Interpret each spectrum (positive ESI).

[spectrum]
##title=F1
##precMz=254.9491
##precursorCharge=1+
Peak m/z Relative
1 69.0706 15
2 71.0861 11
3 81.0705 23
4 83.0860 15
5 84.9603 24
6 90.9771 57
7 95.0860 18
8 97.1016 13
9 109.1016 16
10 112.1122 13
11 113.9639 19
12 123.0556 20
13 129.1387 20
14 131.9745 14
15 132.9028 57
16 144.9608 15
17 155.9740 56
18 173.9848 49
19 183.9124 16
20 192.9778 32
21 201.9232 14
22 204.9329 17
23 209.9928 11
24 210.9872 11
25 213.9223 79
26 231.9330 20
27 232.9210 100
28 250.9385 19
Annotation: Likely inorganic or metal-containing ion. Confidence 0.65. RT = 1693 s

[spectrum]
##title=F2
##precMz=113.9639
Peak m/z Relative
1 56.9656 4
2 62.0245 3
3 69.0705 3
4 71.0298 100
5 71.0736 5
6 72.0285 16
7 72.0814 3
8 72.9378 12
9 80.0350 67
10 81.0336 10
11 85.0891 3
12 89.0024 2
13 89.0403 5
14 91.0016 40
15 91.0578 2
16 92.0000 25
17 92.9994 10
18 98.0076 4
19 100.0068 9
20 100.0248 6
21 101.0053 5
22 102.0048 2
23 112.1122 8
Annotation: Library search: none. No confident formula. RT = 1694 s

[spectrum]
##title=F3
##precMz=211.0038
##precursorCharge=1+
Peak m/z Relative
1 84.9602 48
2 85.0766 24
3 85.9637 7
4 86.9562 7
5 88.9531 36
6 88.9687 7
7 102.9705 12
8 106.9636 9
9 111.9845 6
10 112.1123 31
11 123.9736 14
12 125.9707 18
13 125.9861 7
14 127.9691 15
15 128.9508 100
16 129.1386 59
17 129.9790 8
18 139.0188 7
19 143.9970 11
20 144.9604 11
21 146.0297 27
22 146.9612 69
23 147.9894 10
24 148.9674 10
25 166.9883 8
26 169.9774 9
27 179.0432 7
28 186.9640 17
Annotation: Likely inorganic or metal-containing ion. Confidence 0.65. RT = 1693 s

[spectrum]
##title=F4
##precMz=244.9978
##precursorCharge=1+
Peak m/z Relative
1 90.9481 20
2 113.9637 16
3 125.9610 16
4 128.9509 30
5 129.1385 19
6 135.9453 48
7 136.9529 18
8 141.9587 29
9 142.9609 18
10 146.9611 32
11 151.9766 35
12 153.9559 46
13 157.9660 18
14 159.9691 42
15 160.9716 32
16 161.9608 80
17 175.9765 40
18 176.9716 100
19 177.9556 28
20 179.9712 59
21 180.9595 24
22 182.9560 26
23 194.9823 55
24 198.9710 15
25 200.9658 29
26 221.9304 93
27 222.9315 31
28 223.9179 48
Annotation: Likely inorganic or metal-containing ion. Confidence 0.80. RT = 1686 s

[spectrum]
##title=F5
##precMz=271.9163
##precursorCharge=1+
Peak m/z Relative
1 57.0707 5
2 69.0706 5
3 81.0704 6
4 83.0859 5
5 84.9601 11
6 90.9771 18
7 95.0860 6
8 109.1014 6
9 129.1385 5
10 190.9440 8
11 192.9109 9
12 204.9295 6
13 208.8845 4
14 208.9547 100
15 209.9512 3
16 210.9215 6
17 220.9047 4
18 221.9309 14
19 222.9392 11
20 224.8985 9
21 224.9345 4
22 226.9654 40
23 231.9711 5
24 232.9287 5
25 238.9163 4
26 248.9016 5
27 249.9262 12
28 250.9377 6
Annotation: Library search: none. No confident formula. RT = 1691 s

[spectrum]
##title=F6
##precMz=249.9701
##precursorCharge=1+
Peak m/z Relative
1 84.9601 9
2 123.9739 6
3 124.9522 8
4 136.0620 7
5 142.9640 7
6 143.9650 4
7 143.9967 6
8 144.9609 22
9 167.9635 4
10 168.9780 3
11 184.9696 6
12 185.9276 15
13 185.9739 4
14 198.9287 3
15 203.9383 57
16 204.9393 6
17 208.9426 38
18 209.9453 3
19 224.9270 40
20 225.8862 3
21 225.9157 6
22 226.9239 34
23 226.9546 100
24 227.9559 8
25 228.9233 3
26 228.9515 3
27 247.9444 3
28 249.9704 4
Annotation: Likely inorganic or metal-containing ion. Confidence 0.80. RT = 1690 s

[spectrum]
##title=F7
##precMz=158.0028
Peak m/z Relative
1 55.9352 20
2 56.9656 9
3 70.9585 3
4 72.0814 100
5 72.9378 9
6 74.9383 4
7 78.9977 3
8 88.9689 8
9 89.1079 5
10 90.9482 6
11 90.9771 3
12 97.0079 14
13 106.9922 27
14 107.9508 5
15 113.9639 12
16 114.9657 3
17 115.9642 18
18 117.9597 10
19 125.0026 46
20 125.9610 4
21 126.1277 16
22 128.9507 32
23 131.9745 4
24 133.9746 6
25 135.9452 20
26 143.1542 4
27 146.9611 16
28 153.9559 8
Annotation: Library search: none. No confident formula. RT = 1693 s

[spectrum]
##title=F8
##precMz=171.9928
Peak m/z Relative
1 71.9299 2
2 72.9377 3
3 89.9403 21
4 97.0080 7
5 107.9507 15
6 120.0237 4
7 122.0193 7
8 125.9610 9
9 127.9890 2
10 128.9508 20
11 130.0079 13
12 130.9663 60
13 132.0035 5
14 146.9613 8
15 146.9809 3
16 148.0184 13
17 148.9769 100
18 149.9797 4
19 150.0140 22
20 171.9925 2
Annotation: Likely inorganic or metal-containing ion. Confidence 0.65. RT = 1698 s

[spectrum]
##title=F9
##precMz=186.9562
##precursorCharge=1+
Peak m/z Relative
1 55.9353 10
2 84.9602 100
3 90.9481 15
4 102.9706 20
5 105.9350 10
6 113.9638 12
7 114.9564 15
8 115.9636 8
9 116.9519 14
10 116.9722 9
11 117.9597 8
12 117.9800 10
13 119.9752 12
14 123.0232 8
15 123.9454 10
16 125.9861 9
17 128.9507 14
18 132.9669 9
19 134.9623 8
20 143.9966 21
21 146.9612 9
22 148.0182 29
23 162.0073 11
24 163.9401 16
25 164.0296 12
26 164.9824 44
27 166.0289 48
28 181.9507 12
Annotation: Likely inorganic or metal-containing ion. Confidence 0.80. RT = 1687 s

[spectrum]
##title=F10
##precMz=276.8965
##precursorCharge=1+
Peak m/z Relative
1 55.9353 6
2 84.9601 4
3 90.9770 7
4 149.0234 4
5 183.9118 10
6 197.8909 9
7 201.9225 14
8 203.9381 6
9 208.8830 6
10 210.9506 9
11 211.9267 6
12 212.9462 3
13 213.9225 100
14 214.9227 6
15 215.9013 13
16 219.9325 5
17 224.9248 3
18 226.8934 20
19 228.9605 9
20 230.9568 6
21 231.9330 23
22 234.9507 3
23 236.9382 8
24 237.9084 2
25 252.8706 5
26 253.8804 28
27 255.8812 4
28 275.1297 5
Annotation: Likely inorganic or metal-containing ion. Confidence 0.80. RT = 1690 s

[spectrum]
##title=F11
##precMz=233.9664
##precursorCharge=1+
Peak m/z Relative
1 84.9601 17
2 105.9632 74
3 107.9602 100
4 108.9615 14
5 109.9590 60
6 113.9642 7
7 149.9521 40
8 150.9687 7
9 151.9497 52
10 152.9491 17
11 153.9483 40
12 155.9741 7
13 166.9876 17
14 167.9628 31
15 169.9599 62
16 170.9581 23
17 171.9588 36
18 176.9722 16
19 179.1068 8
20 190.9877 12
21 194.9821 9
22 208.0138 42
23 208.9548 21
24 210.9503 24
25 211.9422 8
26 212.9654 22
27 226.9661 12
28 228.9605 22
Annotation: Likely inorganic or metal-containing ion. Confidence 0.80. RT = 1690 s

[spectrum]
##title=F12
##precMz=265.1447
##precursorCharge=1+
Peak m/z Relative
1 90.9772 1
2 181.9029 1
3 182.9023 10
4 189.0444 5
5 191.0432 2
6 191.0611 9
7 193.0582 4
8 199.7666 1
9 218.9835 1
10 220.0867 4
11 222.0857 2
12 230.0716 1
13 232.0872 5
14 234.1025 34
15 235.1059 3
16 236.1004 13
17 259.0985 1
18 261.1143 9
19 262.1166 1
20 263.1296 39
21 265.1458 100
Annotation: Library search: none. No confident formula. Mass differences fit CH5N to 234.1025, C2H7N to 220.0867. RT = 1687 s

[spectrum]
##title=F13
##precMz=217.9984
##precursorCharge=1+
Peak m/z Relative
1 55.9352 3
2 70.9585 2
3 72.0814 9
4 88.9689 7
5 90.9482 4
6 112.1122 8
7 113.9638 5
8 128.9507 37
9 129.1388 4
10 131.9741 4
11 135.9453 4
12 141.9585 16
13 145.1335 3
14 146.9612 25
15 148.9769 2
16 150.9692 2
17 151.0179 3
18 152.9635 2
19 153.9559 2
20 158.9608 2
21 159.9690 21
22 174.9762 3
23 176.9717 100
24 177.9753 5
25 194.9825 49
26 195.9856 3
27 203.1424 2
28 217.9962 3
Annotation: Likely inorganic or metal-containing ion. Confidence 0.80. RT = 1691 s

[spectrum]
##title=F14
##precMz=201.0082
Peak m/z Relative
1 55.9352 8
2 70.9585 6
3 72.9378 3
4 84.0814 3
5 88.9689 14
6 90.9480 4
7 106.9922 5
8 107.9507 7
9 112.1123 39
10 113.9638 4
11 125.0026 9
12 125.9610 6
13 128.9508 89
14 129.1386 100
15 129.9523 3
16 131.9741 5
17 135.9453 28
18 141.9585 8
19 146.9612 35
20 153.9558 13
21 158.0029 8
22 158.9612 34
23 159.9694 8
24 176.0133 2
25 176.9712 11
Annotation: Reads as iron adduct ion (FeC6H11NO3+). Confidence 0.96. RT = 1690 s

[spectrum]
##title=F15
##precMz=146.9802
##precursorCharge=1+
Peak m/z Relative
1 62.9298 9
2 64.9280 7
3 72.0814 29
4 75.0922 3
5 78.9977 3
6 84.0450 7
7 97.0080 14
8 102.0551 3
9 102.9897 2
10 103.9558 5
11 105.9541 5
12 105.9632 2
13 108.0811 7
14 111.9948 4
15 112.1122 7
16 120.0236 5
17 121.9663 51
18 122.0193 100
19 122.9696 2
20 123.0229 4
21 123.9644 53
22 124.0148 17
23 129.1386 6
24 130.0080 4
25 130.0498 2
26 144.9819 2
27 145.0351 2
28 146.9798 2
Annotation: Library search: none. No confident formula. RT = 1685 s

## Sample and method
Organism: Streptomyces nojiriensis
Acquired on: Q Exactive HF
Study design: Test upload of LC-MS data from Streptomyces nojiriensis, strain JCM3382, with three runs that appear to be replicates.
Strain: JCM3382
Dataset: Test upload 20210730 test Data set
Tags: none
